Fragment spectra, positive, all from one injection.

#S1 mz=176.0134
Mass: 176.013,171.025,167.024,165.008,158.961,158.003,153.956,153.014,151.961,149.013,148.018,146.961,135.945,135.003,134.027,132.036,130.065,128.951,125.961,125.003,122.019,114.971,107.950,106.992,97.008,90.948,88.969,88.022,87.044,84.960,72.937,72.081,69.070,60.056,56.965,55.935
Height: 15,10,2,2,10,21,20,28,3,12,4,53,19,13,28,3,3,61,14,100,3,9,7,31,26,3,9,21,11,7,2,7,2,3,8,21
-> Reads as iron adduct ion (FeC5H12O3+). This scan alone may not settle the call. Retention 119 s.

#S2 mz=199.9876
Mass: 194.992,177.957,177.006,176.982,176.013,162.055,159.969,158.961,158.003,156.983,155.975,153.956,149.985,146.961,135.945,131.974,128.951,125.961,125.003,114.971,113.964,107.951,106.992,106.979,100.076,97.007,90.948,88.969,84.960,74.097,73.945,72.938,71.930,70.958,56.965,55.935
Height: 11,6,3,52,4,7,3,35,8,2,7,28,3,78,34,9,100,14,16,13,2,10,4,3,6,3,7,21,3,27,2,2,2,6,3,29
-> Reads as inorganic or metal-containing ion. Retention 128 s.

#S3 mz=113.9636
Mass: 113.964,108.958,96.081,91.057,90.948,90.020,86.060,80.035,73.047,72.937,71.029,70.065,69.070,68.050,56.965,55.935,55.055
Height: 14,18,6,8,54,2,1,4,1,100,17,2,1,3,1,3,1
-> Reads as iron adduct ion (FeC2H4NO+). Retention 127 s.

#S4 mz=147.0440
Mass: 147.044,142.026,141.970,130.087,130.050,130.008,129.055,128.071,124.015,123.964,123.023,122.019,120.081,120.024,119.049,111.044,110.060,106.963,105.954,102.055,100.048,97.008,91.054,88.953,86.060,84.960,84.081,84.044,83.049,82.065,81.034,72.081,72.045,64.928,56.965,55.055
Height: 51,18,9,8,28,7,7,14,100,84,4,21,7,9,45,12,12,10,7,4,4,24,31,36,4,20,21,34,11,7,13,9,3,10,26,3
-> Neutral losses: CO to 119.049. Low-mass fragments fit 91.054 C7H7+, 84.081 C5H10N+, 84.044 C4H6NO+, 83.049 C5H7O+, 82.065 C5H8N+, 81.034 C5H5O+, 72.081 C4H10N+. Often a marker: 91.054 (benzyl or tropylium), 84.081 (lysine or pipecolate immonium), 84.044 (glutamate or glutamine fragment); isomers are possible. No confident formula. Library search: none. Retention 127 s.

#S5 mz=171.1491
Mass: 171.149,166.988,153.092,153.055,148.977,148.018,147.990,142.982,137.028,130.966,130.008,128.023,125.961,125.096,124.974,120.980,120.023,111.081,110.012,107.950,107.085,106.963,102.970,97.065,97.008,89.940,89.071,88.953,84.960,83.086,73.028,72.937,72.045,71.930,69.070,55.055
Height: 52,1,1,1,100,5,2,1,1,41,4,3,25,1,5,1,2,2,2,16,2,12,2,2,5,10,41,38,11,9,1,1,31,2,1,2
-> Best ion formula, uncertain: C9H19N2O+. Some main peaks are unassigned, so the spectrum may be mixed. Retention 131 s.

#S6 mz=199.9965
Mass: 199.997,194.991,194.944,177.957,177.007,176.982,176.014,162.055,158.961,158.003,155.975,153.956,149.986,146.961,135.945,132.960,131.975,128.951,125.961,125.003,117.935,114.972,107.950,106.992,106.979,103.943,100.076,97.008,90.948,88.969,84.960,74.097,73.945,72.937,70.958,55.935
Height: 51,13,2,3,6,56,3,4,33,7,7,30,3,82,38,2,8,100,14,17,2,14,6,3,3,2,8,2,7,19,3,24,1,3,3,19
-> Reads as inorganic or metal-containing ion. Retention 124 s.

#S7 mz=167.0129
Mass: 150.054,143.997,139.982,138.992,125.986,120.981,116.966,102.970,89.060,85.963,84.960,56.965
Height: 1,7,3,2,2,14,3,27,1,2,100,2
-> Reads as inorganic or metal-containing ion. Retention 118 s.

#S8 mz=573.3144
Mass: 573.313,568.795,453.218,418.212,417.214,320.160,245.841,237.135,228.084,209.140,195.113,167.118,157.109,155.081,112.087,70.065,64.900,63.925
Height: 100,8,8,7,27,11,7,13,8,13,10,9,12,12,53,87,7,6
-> [M+H]+ of C27H40N8O6; a weak lead is NC(N)=NCCCC(N)C(=O)N1CCCC1C(=O)N1CCCC1C(=O)NCC(=O)NC(Cc1ccccc1)C(=O)O or something close to it. Class: Polypeptides. Retention 130 s.
Possible structures for C27H40N8O6 [M+H]+ (probability): NC(N)=NCCCC(N)C(=O)N1CCCC1C(=O)N1CCCC1C(=O)NCC(=O)NC(Cc1ccccc1)C(=O)O (0.61); not listed (0.39)
Annotated peaks: 573.313 = C27H41N8O6+ precursor; 417.214 = C21H29N4O5+; 320.160 = C16H22N3O4+; 237.135 = C11H17N4O2+; 209.140 = C10H17N4O+; 195.113 = C10H15N2O2+; 167.118 = C9H15N2O+; 157.109 = C6H13N4O+; 155.081 = C7H11N2O2+; 112.087 = C5H10N3+; 70.065 = C4H8N+

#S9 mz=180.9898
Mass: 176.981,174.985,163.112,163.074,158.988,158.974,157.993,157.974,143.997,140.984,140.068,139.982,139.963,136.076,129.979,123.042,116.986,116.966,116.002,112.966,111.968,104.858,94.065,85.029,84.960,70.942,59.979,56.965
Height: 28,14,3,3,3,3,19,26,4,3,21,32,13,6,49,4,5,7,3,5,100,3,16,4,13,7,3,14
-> Reads as inorganic or metal-containing ion. Retention 122 s.

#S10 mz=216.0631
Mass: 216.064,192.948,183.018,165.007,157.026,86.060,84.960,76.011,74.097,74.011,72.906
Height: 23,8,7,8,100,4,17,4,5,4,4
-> Likely Phenylacetylglycine, O=C(O)CNC(=O)Cc1ccccc1 (C10H11NO3, [M+Na]+). Class: Carboxylic acids and derivatives. This ion alone may not settle the call. Retention 125 s.
Annotated peaks: 216.064 = C10H11NNaO3+ precursor; 157.026 = C8H6NaO2+ (C2H5NO lost); 86.060 = C4H8NO+

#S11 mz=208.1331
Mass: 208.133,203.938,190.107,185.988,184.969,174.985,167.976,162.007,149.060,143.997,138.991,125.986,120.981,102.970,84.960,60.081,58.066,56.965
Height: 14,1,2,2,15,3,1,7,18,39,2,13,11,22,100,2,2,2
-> Best ion formula, uncertain: C12H18NO2+. Some main peaks are unassigned, so the spectrum may be mixed. Retention 132 s.

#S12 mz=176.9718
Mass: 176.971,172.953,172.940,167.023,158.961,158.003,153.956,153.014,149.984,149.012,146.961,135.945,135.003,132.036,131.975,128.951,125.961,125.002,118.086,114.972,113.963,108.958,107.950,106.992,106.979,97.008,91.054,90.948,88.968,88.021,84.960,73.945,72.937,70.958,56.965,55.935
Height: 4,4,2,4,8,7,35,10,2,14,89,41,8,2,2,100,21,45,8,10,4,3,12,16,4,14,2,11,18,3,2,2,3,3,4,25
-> Reads as inorganic or metal-containing ion. Retention 129 s.

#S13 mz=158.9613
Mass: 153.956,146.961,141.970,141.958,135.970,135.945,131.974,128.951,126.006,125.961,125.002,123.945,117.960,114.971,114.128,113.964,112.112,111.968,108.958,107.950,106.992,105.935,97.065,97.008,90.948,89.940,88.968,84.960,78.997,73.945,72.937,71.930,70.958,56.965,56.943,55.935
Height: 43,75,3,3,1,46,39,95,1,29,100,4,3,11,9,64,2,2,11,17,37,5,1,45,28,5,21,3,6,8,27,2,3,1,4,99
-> Reads as inorganic or metal-containing ion. Retention 126 s.

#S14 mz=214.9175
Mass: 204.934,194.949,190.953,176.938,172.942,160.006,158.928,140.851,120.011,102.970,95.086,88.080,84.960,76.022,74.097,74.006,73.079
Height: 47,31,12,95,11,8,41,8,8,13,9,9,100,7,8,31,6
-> Reads as inorganic or metal-containing ion. Retention 118 s.

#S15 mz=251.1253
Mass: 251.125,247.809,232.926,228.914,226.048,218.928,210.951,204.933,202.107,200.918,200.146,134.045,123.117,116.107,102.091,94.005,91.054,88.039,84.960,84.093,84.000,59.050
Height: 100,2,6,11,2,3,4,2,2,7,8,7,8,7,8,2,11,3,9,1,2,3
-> Best ion formula, uncertain: C12H20NaO4+. This scan alone may not settle the call. Retention 131 s.

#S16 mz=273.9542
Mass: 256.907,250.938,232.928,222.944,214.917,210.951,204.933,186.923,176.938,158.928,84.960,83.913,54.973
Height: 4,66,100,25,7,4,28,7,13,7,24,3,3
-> Reads as inorganic or metal-containing ion. Retention 129 s.
